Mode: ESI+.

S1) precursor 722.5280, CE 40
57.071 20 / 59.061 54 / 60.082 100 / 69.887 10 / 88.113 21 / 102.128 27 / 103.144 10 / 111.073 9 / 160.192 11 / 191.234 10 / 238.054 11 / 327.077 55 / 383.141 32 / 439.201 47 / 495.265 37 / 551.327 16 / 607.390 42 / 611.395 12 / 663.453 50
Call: By mass alone: 102.128 C6H16N+, 88.113 C5H14N+, 60.082 C3H10N+, 59.061 C2H7N2+, 57.071 C4H9+. Elutes at 860 s.

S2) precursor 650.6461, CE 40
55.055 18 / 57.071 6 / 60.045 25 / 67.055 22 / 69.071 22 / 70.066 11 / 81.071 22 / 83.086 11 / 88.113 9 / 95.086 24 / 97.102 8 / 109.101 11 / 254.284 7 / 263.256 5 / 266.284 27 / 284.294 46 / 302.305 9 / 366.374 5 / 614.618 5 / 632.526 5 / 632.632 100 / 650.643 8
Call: Ion formula C42H84NO3+; adduct and structure open. Elutes at 860 s.
Peaks: 55.055: C4H7+; 57.071: C4H9+; 60.045: C2H6NO+; 67.055: C5H7+; 69.071: C5H9+; 70.066: C4H8N+; 81.071: C6H9+; 83.086: C6H11+; 88.113: C5H14N+; 95.086: C7H11+; 97.102: C7H13+; 109.101: C8H13+; 254.284: C17H36N+; 266.284: C18H36N+; 284.294: C18H38NO+; 302.305: C18H40NO2+; 366.374: C24H48NO+; 650.643: C42H84NO3+ precursor

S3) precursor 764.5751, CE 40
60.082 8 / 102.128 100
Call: By mass alone: 102.128 C6H16N+, 60.082 C3H10N+. Elutes at 862 s.

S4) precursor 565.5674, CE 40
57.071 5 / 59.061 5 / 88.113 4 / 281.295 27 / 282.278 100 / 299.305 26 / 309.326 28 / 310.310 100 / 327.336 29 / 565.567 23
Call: Likely N-[2-(hexadecanoylamino)ethyl]octadecanamide, CCCCCCCCCCCCCCCCCC(=O)NCCNC(=O)CCCCCCCCCCCCCCC or a close isomer (C36H72N2O2, [M+H]+). Elutes at 862 s.
Peaks: 57.071: C4H9+; 59.061: C2H7N2+; 88.113: C5H14N+; 281.295: C18H37N2+; 282.278: C18H36NO+; 299.305: C18H39N2O+; 310.310: C20H40NO+; 327.336: C20H43N2O+; 565.567: C36H73N2O2+ precursor
Candidates for C36H72N2O2 [M+H]+, with the chance of each: N-[2-(hexadecanoylamino)ethyl]octadecanamide, CCCCCCCCCCCCCCCCCC(=O)NCCNC(=O)CCCCCCCCCCCCCCC (73%); other (27%)

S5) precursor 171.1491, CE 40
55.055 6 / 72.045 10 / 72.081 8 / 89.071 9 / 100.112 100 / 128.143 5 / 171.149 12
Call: C9H19N2O+; most likely C9H18N2O as [M+H]+. No structure assigned. The spectrum may be mixed. Elutes at 863 s.
Peaks: 55.055: C4H7+; 72.045: C3H6NO+ loss of C6H13N; 72.081: C4H10N+ loss of C5H9NO; 89.071: C3H9N2O+ loss of C6H10; 100.112: C6H14N+ loss of C3H5NO; 128.143: C8H18N+ loss of HNCO; 171.149: C9H19N2O+ precursor
Candidates for C9H18N2O [M+H]+, with the chance of each: 2-amino-N-cyclohexylpropanamide, CC(N)C(=O)NC1CCCCC1 (21%); other (79%)

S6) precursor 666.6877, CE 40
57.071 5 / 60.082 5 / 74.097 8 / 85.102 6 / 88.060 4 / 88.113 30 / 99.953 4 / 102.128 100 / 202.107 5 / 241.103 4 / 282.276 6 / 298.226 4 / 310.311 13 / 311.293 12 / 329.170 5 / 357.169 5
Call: By mass alone: 102.128 C6H16N+, 88.113 C5H14N+, 85.102 C6H13+, 74.097 C4H12N+, 60.082 C3H10N+, 57.071 C4H9+. Formula candidates: C47H88N+, score 0.33. Elutes at 864 s.

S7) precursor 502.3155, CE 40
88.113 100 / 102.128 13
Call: Tentative composition C29H44NO6+. The call may need more than this one scan. Elutes at 867 s.

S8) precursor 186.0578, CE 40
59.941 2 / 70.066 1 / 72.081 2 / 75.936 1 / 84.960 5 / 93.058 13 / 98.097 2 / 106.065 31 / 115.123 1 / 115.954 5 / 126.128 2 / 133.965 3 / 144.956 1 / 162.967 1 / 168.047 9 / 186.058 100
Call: Tentative composition C8H12NO2S+. The call may need more than this one scan. Elutes at 869 s.
Peaks: 70.066: C4H8N+; 72.081: C4H10N+; 93.058: C6H7N+•; 98.097: C6H12N+ loss of C2O2S; 106.065: C7H8N+ loss of CH4O2S; 186.058: C8H12NO2S+ precursor

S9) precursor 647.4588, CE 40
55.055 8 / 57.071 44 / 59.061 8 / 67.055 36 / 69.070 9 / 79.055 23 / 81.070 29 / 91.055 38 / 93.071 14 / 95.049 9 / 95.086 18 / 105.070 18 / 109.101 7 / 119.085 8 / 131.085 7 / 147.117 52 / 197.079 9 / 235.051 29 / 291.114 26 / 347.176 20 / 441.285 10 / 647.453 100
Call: By mass alone: 147.117 C11H15+, 131.085 C10H11+, 109.101 C8H13+, 105.070 C8H9+, 95.086 C7H11+, 93.071 C7H9+, 91.055 C7H7+, 81.070 C6H9+, 79.055 C6H7+, 69.070 C5H9+, 67.055 C5H7+, 59.061 C2H7N2+, 57.071 C4H9+, 55.055 C4H7+. Commonly read as 91.055 (benzyl or tropylium), though other structures fit. Elutes at 869 s.

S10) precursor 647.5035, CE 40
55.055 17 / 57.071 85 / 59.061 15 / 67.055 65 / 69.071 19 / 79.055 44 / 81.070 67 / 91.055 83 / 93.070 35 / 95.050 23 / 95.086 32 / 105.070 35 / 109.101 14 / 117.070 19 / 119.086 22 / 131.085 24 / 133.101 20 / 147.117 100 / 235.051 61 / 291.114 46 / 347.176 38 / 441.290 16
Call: C43H67O4+; most likely C43H68O5 as [M+H-H2O]+. No structure assigned. A better scan would help confirm this. The spectrum may be mixed. Elutes at 869 s.
Peaks: 55.055: C4H7+; 57.071: C4H9+; 67.055: C5H7+; 69.071: C5H9+; 79.055: C6H7+; 81.070: C6H9+; 91.055: C7H7+; 93.070: C7H9+; 95.050: C6H7O+; 95.086: C7H11+; 105.070: C8H9+; 109.101: C8H13+; 117.070: C9H9+; 119.086: C9H11+; 131.085: C10H11+; 133.101: C10H13+; 147.117: C11H15+

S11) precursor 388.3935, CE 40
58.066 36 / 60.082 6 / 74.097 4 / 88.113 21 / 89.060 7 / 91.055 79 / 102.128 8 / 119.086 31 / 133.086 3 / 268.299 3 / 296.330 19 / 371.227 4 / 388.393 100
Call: Likely N-Benzyldimethylstearyl ammonium, CCCCCCCCCCCCCCCCCC[N+](C)(C)Cc1ccccc1 or a close isomer (C27H50N, [M]+). Elutes at 873 s.
Peaks: 58.066: C3H8N+; 60.082: C3H10N+; 74.097: C4H12N+; 88.113: C5H14N+; 91.055: C7H7+; 102.128: C6H16N+; 119.086: C9H11+; 388.393: C27H50N+ precursor
Candidates for C27H50N [M]+, with the chance of each: N-Benzyldimethylstearyl ammonium, CCCCCCCCCCCCCCCCCC[N+](C)(C)Cc1ccccc1 (80%); hexadecyl-dimethyl-(1-phenylpropan-2-yl)azanium, CCCCCCCCCCCCCCCC[N+](C)(C)C(C)Cc1ccccc1 (12%); other (8%)

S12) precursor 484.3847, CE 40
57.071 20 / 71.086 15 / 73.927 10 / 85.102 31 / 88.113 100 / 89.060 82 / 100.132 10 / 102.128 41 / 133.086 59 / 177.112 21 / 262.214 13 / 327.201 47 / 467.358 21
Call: Tentative composition C24H54NO8+. Elutes at 874 s.
Peaks: 57.071: C4H9+; 71.086: C5H11+; 85.102: C6H13+; 89.060: C4H9O2+; 133.086: C6H13O3+; 177.112: C8H17O4+; 327.201: C14H31O8+; 467.358: C24H51O8+ loss of NH3

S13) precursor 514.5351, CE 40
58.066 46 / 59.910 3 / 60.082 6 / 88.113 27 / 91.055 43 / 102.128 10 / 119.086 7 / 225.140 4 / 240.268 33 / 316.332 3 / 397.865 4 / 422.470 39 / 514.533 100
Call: By mass alone: 119.086 C9H11+, 102.128 C6H16N+, 91.055 C7H7+, 88.113 C5H14N+, 60.082 C3H10N+, 58.066 C3H8N+. Commonly read as 91.055 (benzyl or tropylium), though other structures fit. Elutes at 874 s.

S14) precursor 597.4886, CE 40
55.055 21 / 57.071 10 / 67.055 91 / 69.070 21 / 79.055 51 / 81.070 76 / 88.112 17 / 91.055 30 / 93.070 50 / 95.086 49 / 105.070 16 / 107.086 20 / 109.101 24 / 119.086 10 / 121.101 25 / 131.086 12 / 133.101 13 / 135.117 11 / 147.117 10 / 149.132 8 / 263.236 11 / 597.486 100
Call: Tentative composition C39H65O4+. Elutes at 877 s.
Peaks: 55.055: C4H7+; 57.071: C4H9+; 67.055: C5H7+; 69.070: C5H9+; 79.055: C6H7+; 81.070: C6H9+; 91.055: C7H7+; 93.070: C7H9+; 95.086: C7H11+; 105.070: C8H9+; 107.086: C8H11+; 109.101: C8H13+; 119.086: C9H11+; 121.101: C9H13+; 131.086: C10H11+; 133.101: C10H13+; 135.117: C10H15+; 147.117: C11H15+; 149.132: C11H17+; 263.236: C18H31O+; 597.486: C39H65O4+ precursor

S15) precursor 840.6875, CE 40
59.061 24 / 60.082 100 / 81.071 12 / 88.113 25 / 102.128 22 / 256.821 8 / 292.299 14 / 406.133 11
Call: By mass alone: 102.128 C6H16N+, 88.113 C5H14N+, 81.071 C6H9+, 60.082 C3H10N+, 59.061 C2H7N2+. Elutes at 877 s.

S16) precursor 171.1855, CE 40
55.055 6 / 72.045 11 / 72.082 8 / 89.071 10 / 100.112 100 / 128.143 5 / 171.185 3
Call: C10H23N2+; most likely C10H22N2 as [M+H]+. No structure assigned. The spectrum may be mixed. Elutes at 878 s.
Peaks: 55.055: C4H7+; 72.082: C4H10N+ loss of C6H13N; 100.112: C6H14N+ loss of C4H9N; 128.143: C8H18N+ loss of C2H5N; 171.185: C10H23N2+ precursor

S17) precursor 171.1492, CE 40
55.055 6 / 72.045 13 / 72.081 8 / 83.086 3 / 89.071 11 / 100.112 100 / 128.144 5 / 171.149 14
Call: C9H19N2O+; most likely C9H18N2O as [M+H]+. No structure assigned. The spectrum may be mixed. Elutes at 879 s.
Peaks: 55.055: C4H7+; 72.045: C3H6NO+ loss of C6H13N; 72.081: C4H10N+ loss of C5H9NO; 89.071: C3H9N2O+ loss of C6H10; 100.112: C6H14N+ loss of C3H5NO; 128.144: C8H18N+ loss of HNCO; 171.149: C9H19N2O+ precursor
Candidates for C9H18N2O [M+H]+, with the chance of each: 2-amino-N-cyclohexylpropanamide, CC(N)C(=O)NC1CCCCC1 (21%); other (79%)

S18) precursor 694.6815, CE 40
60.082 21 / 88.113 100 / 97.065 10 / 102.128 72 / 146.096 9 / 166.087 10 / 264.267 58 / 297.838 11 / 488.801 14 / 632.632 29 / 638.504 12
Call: By mass alone: 102.128 C6H16N+, 88.113 C5H14N+, 60.082 C3H10N+. Elutes at 882 s.

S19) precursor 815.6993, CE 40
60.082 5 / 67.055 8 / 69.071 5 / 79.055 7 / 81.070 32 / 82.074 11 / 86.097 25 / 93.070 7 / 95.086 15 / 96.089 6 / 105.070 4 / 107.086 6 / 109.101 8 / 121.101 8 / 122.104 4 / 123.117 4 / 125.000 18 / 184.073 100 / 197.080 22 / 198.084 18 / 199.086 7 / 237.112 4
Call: C47H96N2O6P+; most likely C47H95N2O6P as [M+H]+. No structure assigned. The spectrum may be mixed. Elutes at 882 s.
Peaks: 60.082: C3H10N+; 67.055: C5H7+; 69.071: C5H9+; 79.055: C6H7+; 81.070: C6H9+; 86.097: C5H12N+; 93.070: C7H9+; 95.086: C7H11+; 105.070: C8H9+; 107.086: C8H11+; 109.101: C8H13+; 121.101: C9H13+; 125.000: C2H6O4P+; 184.073: C5H15NO4P+

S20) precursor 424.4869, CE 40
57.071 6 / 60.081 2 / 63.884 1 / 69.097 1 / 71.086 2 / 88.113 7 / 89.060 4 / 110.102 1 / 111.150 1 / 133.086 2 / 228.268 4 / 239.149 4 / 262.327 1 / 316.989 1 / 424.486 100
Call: Ion formula C29H62N+; adduct and structure open. Likely class: Organonitrogen compounds. A better scan would help confirm this. Elutes at 884 s.
Peaks: 57.071: C4H9+; 60.081: C3H10N+; 71.086: C5H11+; 88.113: C5H14N+; 228.268: C15H34N+; 424.486: C29H62N+ precursor
Candidates, with the chance of each: N-methyl-N-tetradecyltetradecan-1-amine, CCCCCCCCCCCCCCN(C)CCCCCCCCCCCCCC as [M+H]+ (9%); butyl-didodecyl-methylazanium, CCCCCCCCCCCC[N+](C)(CCCC)CCCCCCCCCCCC as [M]+ (6%); CCCCCCCCCCCCCC[N+](C)(CCCC)CCCCCCCCCC as [M]+ (in silico) (4%); dimethyl-tetradecyl-tridecylazanium, CCCCCCCCCCCCCC[N+](C)(C)CCCCCCCCCCCCC as [M]+ (4%); other (77%)

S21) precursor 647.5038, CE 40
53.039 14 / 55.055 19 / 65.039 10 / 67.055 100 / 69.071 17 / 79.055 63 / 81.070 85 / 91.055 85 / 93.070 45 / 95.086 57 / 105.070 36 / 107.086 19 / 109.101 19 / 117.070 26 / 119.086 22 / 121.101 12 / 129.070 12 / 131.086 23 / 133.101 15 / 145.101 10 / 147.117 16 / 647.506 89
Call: C43H67O4+; most likely C43H68O5 as [M+H-H2O]+. No structure assigned. Elutes at 885 s.
Peaks: 53.039: C4H5+; 55.055: C4H7+; 65.039: C5H5+; 67.055: C5H7+; 69.071: C5H9+; 79.055: C6H7+; 81.070: C6H9+; 91.055: C7H7+; 93.070: C7H9+; 95.086: C7H11+; 105.070: C8H9+; 107.086: C8H11+; 109.101: C8H13+; 117.070: C9H9+; 119.086: C9H11+; 121.101: C9H13+; 129.070: C10H9+; 131.086: C10H11+; 133.101: C10H13+; 145.101: C11H13+; 147.117: C11H15+; 647.506: C43H67O4+ precursor

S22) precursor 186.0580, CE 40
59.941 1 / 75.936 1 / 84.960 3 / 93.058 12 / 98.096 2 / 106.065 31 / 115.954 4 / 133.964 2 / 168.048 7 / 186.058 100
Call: Tentative composition C8H12NO2S+. The call may need more than this one scan. Elutes at 885 s.
Peaks: 93.058: C6H7N+•; 98.096: C6H12N+ loss of C2O2S; 106.065: C7H8N+ loss of CH4O2S; 168.048: C8H10NOS+ loss of H2O; 186.058: C8H12NO2S+ precursor

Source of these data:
Sample origin: Mus musculus
Mass spectrometer: Thermo Q Exactive Plus Orbitrap
Sample: genotype: Fgf21 floxed control (wild type); method: positive ion mode, reversed phase C18; time: 3 days post-surgery; material: heart; treatment: transverse aortic constriction; sample source: Heart
Dataset: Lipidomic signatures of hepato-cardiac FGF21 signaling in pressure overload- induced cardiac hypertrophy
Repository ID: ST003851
